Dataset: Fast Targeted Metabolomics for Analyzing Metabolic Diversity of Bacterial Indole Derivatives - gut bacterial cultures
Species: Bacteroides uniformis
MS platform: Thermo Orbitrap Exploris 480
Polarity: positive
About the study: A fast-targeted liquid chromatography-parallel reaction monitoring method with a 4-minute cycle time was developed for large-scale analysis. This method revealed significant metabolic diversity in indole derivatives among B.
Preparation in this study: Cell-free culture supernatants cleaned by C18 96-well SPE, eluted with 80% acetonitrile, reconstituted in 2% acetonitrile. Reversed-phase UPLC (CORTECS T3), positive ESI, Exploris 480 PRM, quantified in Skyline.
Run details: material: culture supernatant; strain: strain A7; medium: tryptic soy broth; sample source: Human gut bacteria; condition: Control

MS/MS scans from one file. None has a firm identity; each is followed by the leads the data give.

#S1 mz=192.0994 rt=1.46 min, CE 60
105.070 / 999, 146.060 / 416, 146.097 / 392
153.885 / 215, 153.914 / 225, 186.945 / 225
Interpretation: Unassigned.

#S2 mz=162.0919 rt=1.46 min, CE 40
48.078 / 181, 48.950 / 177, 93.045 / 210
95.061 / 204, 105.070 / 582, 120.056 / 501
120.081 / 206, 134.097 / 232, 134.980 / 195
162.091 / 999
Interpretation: Ion formula probably C10H12NO+. A better scan would help confirm this.

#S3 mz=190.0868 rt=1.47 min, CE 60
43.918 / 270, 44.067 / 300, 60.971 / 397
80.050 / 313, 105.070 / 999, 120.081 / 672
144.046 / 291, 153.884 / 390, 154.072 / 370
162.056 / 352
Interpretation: Ion C11H12NO2+, likely [M+H]+ of C11H11NO2; structure open. A better scan would help confirm this.
Assigned peaks: 80.050 C5H6N+ loss of C6H6O2; 105.070 C8H9+ loss of C3H3NO2; 120.081 C8H10N+ loss of C3H2O2; 144.046 C9H6NO+ loss of C2H6O; 162.056 C9H8NO2+ loss of C2H4

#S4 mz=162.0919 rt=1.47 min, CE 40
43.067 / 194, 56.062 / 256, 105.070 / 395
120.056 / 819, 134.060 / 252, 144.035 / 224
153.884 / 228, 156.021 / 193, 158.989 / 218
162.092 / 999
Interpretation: Ion formula probably C10H12NO+. A better scan would help confirm this.

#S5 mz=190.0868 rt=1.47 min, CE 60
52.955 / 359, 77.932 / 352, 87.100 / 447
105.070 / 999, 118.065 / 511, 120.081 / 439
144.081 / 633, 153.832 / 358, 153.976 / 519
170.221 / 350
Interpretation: Ion C11H12NO2+, likely [M+H]+ of C11H11NO2; structure open. A better scan would help confirm this.
Assigned peaks: 105.070 C8H9+ loss of C3H3NO2; 118.065 C8H8N+ loss of C3H4O2; 120.081 C8H10N+ loss of C3H2O2; 144.081 C10H10N+ loss of CH2O2

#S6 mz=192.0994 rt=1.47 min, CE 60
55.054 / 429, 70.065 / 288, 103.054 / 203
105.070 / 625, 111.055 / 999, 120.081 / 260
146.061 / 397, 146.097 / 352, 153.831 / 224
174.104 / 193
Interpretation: Low-mass fragments fit 120.081 C8H10N+, 70.065 C4H8N+, 55.054 C4H7+.

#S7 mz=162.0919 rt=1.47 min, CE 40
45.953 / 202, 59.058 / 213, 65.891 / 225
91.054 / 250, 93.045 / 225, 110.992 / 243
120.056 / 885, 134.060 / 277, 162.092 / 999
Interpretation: Ion formula probably C10H12NO+. A better scan would help confirm this.

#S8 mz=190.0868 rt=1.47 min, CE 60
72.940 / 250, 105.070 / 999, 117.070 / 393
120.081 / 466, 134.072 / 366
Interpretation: Ion C11H12NO2+, likely [M+H]+ of C11H11NO2; structure open.
Assigned peaks: 105.070 C8H9+ loss of C3H3NO2; 117.070 C9H9+ loss of C2H3NO2; 120.081 C8H10N+ loss of C3H2O2

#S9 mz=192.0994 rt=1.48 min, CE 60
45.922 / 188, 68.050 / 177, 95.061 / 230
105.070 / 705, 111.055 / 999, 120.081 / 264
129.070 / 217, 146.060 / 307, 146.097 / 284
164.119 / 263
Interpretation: Low-mass fragments fit 120.081 C8H10N+, 68.050 C4H6N+.

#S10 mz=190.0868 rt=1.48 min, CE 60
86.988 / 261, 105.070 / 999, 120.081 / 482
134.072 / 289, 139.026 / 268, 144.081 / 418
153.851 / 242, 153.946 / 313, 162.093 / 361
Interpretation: Ion C11H12NO2+, likely [M+H]+ of C11H11NO2; structure open. A better scan would help confirm this.
Assigned peaks: 105.070 C8H9+ loss of C3H3NO2; 120.081 C8H10N+ loss of C3H2O2; 144.081 C10H10N+ loss of CH2O2; 162.093 C10H12NO+ loss of CO

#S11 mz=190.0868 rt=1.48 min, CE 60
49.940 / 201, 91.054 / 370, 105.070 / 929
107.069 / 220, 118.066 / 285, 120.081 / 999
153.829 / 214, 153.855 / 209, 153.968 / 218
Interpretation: Ion C11H12NO2+, likely [M+H]+ of C11H11NO2; structure open.
Assigned peaks: 91.054 C7H7+ loss of C4H5NO2; 105.070 C8H9+ loss of C3H3NO2; 118.066 C8H8N+ loss of C3H4O2; 120.081 C8H10N+ loss of C3H2O2

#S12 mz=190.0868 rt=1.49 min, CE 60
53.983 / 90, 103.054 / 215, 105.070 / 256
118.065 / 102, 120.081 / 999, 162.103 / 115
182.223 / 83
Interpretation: Ion C11H12NO2+, likely [M+H]+ of C11H11NO2; structure open.
Assigned peaks: 103.054 C8H7+ loss of C3H5NO2; 105.070 C8H9+ loss of C3H3NO2; 118.065 C8H8N+ loss of C3H4O2; 120.081 C8H10N+ loss of C3H2O2

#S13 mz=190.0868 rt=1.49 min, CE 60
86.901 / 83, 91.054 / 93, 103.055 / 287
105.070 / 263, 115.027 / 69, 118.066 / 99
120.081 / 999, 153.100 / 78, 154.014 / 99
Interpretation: Ion C11H12NO2+, likely [M+H]+ of C11H11NO2; structure open.
Assigned peaks: 91.054 C7H7+ loss of C4H5NO2; 103.055 C8H7+ loss of C3H5NO2; 105.070 C8H9+ loss of C3H3NO2; 118.066 C8H8N+ loss of C3H4O2; 120.081 C8H10N+ loss of C3H2O2

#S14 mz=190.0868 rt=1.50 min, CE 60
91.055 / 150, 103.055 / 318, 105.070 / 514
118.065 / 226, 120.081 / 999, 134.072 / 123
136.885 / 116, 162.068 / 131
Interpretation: Ion C11H12NO2+, likely [M+H]+ of C11H11NO2; structure open.
Assigned peaks: 91.055 C7H7+ loss of C4H5NO2; 103.055 C8H7+ loss of C3H5NO2; 105.070 C8H9+ loss of C3H3NO2; 118.065 C8H8N+ loss of C3H4O2; 120.081 C8H10N+ loss of C3H2O2; 162.068 C10H10O2+•

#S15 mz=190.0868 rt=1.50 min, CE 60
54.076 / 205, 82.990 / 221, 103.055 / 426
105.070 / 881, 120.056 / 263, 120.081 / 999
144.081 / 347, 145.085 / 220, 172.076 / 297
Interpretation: Ion C11H12NO2+, likely [M+H]+ of C11H11NO2; structure open.
Assigned peaks: 103.055 C8H7+ loss of C3H5NO2; 105.070 C8H9+ loss of C3H3NO2; 120.056 C8H8O+•; 120.081 C8H10N+ loss of C3H2O2; 144.081 C10H10N+ loss of CH2O2; 172.076 C11H10NO+ loss of H2O

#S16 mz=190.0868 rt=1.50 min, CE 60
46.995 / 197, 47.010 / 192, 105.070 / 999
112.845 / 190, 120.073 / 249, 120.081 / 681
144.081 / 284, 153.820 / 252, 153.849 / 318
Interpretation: Ion C11H12NO2+, likely [M+H]+ of C11H11NO2; structure open. A better scan would help confirm this.
Assigned peaks: 105.070 C8H9+ loss of C3H3NO2; 120.081 C8H10N+ loss of C3H2O2; 144.081 C10H10N+ loss of CH2O2

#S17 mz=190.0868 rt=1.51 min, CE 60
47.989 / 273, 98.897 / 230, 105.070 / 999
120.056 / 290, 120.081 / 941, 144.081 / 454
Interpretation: Ion C11H12NO2+, likely [M+H]+ of C11H11NO2; structure open.
Assigned peaks: 105.070 C8H9+ loss of C3H3NO2; 120.056 C8H8O+•; 120.081 C8H10N+ loss of C3H2O2; 144.081 C10H10N+ loss of CH2O2

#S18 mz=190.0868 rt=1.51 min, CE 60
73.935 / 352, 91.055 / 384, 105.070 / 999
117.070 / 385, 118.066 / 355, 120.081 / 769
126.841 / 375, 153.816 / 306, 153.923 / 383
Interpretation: Ion C11H12NO2+, likely [M+H]+ of C11H11NO2; structure open. A better scan would help confirm this.
Assigned peaks: 91.055 C7H7+ loss of C4H5NO2; 105.070 C8H9+ loss of C3H3NO2; 117.070 C9H9+ loss of C2H3NO2; 118.066 C8H8N+ loss of C3H4O2; 120.081 C8H10N+ loss of C3H2O2

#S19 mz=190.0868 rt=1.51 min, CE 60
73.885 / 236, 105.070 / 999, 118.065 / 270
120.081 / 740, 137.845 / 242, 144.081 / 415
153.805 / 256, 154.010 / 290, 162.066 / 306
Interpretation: Ion C11H12NO2+, likely [M+H]+ of C11H11NO2; structure open. A better scan would help confirm this.
Assigned peaks: 105.070 C8H9+ loss of C3H3NO2; 118.065 C8H8N+ loss of C3H4O2; 120.081 C8H10N+ loss of C3H2O2; 144.081 C10H10N+ loss of CH2O2

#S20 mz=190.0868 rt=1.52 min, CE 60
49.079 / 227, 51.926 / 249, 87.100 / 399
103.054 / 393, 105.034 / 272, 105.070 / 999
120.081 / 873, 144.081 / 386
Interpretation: Ion C11H12NO2+, likely [M+H]+ of C11H11NO2; structure open.
Assigned peaks: 103.054 C8H7+ loss of C3H5NO2; 105.034 C7H5O+ loss of C4H7NO; 105.070 C8H9+ loss of C3H3NO2; 120.081 C8H10N+ loss of C3H2O2; 144.081 C10H10N+ loss of CH2O2

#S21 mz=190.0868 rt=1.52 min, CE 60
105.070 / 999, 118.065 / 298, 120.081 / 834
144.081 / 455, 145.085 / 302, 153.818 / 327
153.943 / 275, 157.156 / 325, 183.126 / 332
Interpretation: Ion C11H12NO2+, likely [M+H]+ of C11H11NO2; structure open. A better scan would help confirm this.
Assigned peaks: 105.070 C8H9+ loss of C3H3NO2; 118.065 C8H8N+ loss of C3H4O2; 120.081 C8H10N+ loss of C3H2O2; 144.081 C10H10N+ loss of CH2O2

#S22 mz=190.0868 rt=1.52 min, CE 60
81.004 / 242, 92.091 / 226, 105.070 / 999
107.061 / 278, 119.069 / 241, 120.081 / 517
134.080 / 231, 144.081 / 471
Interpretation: Ion C11H12NO2+, likely [M+H]+ of C11H11NO2; structure open. A better scan would help confirm this.
Assigned peaks: 105.070 C8H9+ loss of C3H3NO2; 120.081 C8H10N+ loss of C3H2O2; 144.081 C10H10N+ loss of CH2O2

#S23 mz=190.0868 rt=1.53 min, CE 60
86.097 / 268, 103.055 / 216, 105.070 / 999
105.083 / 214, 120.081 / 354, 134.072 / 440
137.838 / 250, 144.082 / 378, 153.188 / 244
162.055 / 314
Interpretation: Ion C11H12NO2+, likely [M+H]+ of C11H11NO2; structure open. A better scan would help confirm this.
Assigned peaks: 103.055 C8H7+ loss of C3H5NO2; 105.070 C8H9+ loss of C3H3NO2; 120.081 C8H10N+ loss of C3H2O2; 144.082 C10H10N+ loss of CH2O2; 162.055 C9H8NO2+ loss of C2H4

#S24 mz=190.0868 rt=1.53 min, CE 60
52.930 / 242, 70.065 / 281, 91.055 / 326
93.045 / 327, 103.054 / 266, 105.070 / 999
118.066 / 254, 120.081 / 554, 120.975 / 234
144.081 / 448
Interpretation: Ion C11H12NO2+, likely [M+H]+ of C11H11NO2; structure open.
Assigned peaks: 70.065 C4H8N+ loss of C7H4O2; 91.055 C7H7+ loss of C4H5NO2; 103.054 C8H7+ loss of C3H5NO2; 105.070 C8H9+ loss of C3H3NO2; 118.066 C8H8N+ loss of C3H4O2; 120.081 C8H10N+ loss of C3H2O2; 144.081 C10H10N+ loss of CH2O2

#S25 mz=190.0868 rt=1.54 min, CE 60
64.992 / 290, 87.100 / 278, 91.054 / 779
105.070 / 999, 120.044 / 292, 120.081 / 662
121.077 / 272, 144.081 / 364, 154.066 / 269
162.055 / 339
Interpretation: Ion C11H12NO2+, likely [M+H]+ of C11H11NO2; structure open. A better scan would help confirm this.
Assigned peaks: 91.054 C7H7+ loss of C4H5NO2; 105.070 C8H9+ loss of C3H3NO2; 120.044 C7H6NO+ loss of C4H6O; 120.081 C8H10N+ loss of C3H2O2; 144.081 C10H10N+ loss of CH2O2; 154.066 C11H8N+ loss of 2 H2O; 162.055 C9H8NO2+ loss of C2H4

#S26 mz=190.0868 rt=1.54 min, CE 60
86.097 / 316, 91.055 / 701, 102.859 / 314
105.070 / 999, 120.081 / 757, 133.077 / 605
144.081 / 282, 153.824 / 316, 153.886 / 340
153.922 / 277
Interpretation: Ion formula probably C11H12NO2+. A better scan would help confirm this.

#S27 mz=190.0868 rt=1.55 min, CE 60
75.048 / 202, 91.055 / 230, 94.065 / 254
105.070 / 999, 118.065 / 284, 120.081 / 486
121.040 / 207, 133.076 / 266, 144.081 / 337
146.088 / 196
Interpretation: Ion C11H12NO2+, likely [M+H]+ of C11H11NO2; structure open. A better scan would help confirm this.
Assigned peaks: 91.055 C7H7+ loss of C4H5NO2; 94.065 C6H8N+ loss of C5H4O2; 105.070 C8H9+ loss of C3H3NO2; 118.065 C8H8N+ loss of C3H4O2; 120.081 C8H10N+ loss of C3H2O2; 144.081 C10H10N+ loss of CH2O2

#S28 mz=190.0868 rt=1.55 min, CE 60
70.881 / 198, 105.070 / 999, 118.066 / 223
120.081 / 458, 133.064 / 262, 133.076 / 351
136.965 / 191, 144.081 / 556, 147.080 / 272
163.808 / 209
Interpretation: Ion C11H12NO2+, likely [M+H]+ of C11H11NO2; structure open. A better scan would help confirm this.
Assigned peaks: 105.070 C8H9+ loss of C3H3NO2; 118.066 C8H8N+ loss of C3H4O2; 120.081 C8H10N+ loss of C3H2O2; 144.081 C10H10N+ loss of CH2O2; 147.080 C10H11O+ loss of HNCO

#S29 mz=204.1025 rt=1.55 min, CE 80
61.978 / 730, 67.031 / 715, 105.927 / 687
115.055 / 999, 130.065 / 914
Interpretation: Ion formula probably C12H14NO2+. A better scan would help confirm this. Much of the strong signal is not assigned to this ion.

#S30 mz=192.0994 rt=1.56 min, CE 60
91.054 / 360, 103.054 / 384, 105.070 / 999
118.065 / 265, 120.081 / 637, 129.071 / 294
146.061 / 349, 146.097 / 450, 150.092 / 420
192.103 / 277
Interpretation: Low-mass fragments fit 150.092 C9H12NO+, 120.081 C8H10N+, 118.065 C8H8N+.

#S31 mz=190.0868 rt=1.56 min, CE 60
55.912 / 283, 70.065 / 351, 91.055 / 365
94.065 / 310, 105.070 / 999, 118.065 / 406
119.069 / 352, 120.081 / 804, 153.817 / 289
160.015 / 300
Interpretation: Ion C11H12NO2+, likely [M+H]+ of C11H11NO2; structure open. A better scan would help confirm this.
Assigned peaks: 70.065 C4H8N+ loss of C7H4O2; 91.055 C7H7+ loss of C4H5NO2; 94.065 C6H8N+ loss of C5H4O2; 105.070 C8H9+ loss of C3H3NO2; 118.065 C8H8N+ loss of C3H4O2; 120.081 C8H10N+ loss of C3H2O2

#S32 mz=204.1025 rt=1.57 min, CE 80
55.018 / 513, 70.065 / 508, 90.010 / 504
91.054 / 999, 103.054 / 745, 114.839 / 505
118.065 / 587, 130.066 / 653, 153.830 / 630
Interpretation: Ion C12H14NO2+, likely [M+H]+ of C12H13NO2; structure open. A better scan would help confirm this.
Assigned peaks: 55.018 C3H3O+ loss of C9H11NO; 70.065 C4H8N+ loss of C8H6O2; 91.054 C7H7+ loss of C5H7NO2; 103.054 C8H7+ loss of C4H7NO2; 118.065 C8H8N+ loss of C4H6O2; 130.066 C9H8N+ loss of C3H6O2

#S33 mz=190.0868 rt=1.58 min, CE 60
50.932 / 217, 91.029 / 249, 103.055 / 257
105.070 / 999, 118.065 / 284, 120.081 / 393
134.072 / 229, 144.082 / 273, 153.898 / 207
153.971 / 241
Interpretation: Ion C11H12NO2+, likely [M+H]+ of C11H11NO2; structure open. A better scan would help confirm this.
Assigned peaks: 103.055 C8H7+ loss of C3H5NO2; 105.070 C8H9+ loss of C3H3NO2; 118.065 C8H8N+ loss of C3H4O2; 120.081 C8H10N+ loss of C3H2O2; 144.082 C10H10N+ loss of CH2O2

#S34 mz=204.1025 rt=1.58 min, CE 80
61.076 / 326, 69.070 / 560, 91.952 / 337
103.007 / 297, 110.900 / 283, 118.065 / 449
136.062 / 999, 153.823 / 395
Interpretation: Ion formula probably C12H14NO2+. A better scan would help confirm this. Much of the strong signal is not assigned to this ion.
